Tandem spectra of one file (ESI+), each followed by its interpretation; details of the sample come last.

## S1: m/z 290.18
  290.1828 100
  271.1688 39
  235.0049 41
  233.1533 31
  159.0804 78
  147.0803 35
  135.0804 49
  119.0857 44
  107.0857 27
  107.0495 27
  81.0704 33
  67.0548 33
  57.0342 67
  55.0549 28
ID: Low-mass fragments fit 81.0704 C6H9+, 67.0548 C5H7+. RT 259 s.

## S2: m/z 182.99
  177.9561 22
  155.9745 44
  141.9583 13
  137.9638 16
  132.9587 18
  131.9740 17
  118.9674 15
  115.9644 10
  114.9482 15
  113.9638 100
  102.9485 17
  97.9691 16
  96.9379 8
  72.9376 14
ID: Likely inorganic or metal-containing ion. RT 257 s.

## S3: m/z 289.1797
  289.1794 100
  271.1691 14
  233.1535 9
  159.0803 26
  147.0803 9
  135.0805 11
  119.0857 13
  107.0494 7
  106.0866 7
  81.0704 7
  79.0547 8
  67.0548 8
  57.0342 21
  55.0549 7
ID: Low-mass fragments fit 159.0803 C11H11O+, 147.0803 C10H11O+, 135.0805 C9H11O+, 119.0857 C9H11+, 107.0494 C7H7O+, 81.0704 C6H9+, 79.0547 C6H7+, 67.0548 C5H7+. RT 258 s.

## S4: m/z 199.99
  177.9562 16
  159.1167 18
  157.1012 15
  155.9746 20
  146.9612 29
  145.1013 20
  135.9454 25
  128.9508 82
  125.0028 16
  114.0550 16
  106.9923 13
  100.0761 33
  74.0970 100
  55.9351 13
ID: Likely iron adduct ion: FeC4H13O3Cl+. RT 259 s.

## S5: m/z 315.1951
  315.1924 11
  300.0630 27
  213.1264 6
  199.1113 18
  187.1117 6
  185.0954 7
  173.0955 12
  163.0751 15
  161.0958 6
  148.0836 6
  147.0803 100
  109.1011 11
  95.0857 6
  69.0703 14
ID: Low-mass fragments fit 147.0803 C10H11O+, 109.1011 C8H13+, 95.0857 C7H11+, 69.0703 C5H9+. RT 257 s.

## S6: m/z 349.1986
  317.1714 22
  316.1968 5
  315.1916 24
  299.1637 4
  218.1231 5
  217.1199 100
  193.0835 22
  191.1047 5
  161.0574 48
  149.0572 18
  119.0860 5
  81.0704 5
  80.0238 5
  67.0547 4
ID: Unknown. RT 259 s.

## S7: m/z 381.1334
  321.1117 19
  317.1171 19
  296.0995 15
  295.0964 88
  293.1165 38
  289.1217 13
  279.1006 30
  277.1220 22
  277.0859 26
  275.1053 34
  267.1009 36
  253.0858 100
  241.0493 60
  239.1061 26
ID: Unassigned. RT 260 s.

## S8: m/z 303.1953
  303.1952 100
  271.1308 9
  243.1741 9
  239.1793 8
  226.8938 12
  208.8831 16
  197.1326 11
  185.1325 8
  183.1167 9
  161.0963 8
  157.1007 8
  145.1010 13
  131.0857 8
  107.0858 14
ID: Low-mass fragments fit 145.1010 C11H13+, 131.0857 C10H11+, 107.0858 C8H11+. RT 256 s.

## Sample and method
Organism: Euphorbiaceae
Mass spectrometer: Q-Exactive Plus
Study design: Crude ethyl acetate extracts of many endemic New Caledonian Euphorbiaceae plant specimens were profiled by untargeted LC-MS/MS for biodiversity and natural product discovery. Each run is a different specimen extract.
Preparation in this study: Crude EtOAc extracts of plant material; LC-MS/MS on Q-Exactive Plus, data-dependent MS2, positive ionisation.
Method: Q-Exactive Plus, ddMS2, positive mode
Material: plant crude extract
Extract: ethyl acetate
Setting: New Caledonia
Data set: New Caledonian Euphorbiaceae part2
MassIVE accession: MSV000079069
